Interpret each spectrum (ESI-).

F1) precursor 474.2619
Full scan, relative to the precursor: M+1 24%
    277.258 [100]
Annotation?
Ion formula probably C23H41NO7P-. A better scan would help confirm this. Retention 74.8 min. Collision energy 35.

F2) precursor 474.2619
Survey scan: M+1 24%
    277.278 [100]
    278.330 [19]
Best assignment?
A weak lead: LPE 18:3, C23H42NO7P, [M-H]-. A better scan would help confirm this. Confidence 0.66. Retention 74.8 min. Collision energy 35.

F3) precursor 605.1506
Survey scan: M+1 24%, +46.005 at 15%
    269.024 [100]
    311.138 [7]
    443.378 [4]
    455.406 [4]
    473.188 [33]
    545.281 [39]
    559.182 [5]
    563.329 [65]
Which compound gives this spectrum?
Ion formula probably C28H29O15-. A better scan would help confirm this. Much of the strong signal is not assigned to this ion. Retention 74.8 min. Collision energy 35.

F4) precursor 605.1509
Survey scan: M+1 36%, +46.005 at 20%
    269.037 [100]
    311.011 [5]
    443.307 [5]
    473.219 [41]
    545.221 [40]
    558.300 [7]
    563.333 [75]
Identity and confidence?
The ion is C28H29O15-. A better scan would help confirm this. Much of the strong signal is not assigned to this ion. Retention 74.9 min. Collision energy 35.

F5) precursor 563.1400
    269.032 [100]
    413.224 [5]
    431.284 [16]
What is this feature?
Ion formula probably C26H27O14-. The spectrum may be mixed. Retention 74.9 min. Collision energy 35.

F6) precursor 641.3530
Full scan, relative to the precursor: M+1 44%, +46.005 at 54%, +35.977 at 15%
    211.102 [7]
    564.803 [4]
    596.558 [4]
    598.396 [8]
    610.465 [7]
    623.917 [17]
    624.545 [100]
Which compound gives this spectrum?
Ion formula probably C33H53O12-. A better scan would help confirm this. Much of the strong signal is not assigned to this ion. Retention 75.3 min. Collision energy 35.

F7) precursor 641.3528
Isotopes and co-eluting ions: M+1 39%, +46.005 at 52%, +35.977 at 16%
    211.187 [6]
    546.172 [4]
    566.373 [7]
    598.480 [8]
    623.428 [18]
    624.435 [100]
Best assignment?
Ion formula probably C33H53O12-. A better scan would help confirm this. Much of the strong signal is not assigned to this ion. Retention 75.3 min. Collision energy 35.

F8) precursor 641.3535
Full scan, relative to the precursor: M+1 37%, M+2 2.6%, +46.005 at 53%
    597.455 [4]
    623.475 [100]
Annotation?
Ion formula probably C33H53O12-. A better scan would help confirm this. Much of the strong signal is not assigned to this ion. Retention 75.4 min. Collision energy 35.

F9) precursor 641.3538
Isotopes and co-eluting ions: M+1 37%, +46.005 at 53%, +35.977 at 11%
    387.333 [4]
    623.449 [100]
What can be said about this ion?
Ion formula probably C33H53O12-. A better scan would help confirm this. Much of the strong signal is not assigned to this ion. Retention 75.4 min. Collision energy 35.

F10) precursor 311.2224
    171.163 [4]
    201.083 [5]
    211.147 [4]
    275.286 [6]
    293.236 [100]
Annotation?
Ion formula probably C18H31O4-. A better scan would help confirm this. Much of the strong signal is not assigned to this ion. Retention 75.5 min. Collision energy 35.

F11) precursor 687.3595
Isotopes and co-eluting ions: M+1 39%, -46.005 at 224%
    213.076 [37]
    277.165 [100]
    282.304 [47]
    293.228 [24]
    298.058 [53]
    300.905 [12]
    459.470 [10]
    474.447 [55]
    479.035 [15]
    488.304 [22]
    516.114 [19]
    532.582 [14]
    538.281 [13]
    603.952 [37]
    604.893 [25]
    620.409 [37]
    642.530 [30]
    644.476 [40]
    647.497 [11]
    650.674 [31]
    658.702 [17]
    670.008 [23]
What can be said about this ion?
Ion formula probably C34H55O14-. Another ion of the same compound would help confirm this. Much of the strong signal is not assigned to this ion. Retention 75.5 min. Collision energy 35.

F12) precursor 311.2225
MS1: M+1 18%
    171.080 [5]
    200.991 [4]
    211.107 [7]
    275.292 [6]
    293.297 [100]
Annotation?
Ion formula probably C18H31O4-. Much of the strong signal is not assigned to this ion. Retention 75.5 min. Collision energy 35.

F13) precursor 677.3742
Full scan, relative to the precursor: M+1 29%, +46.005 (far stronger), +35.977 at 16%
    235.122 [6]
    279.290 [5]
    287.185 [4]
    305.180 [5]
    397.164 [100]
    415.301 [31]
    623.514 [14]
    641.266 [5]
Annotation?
Tentative formulas, best first: C27H58N4O13P-, score 0.55. Under C27H58N4O13P-: main product ions: 397.164 C16H30O9P-, 287.185 C9H28N4O4P-, 235.122 C9H20N2O3P-. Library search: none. Retention 75.7 min. Collision energy 35.

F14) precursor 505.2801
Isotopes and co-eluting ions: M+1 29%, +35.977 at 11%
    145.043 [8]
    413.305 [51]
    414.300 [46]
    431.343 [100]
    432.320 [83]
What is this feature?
Ion formula probably C28H41O8-. Much of the strong signal is not assigned to this ion. Retention 76.6 min. Collision energy 35.

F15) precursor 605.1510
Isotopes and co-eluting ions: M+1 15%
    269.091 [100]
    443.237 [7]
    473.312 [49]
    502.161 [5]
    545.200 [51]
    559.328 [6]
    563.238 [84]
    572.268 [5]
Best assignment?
The ion is C28H29O15-. A better scan would help confirm this. Much of the strong signal is not assigned to this ion. Retention 76.7 min. Collision energy 35.

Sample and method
Listed for the study as a whole: Petroselinum crispum, blank sample
Mass spectrometer: LTQ-FT (Thermo Fisher Scientific)
This injection: organism: Petroselinum crispum; treatment: cultivation shelf grown, 34S labeled; tissue: shoot; cultivar: Paramount
Project: LC-MS analysis of parsley
Repository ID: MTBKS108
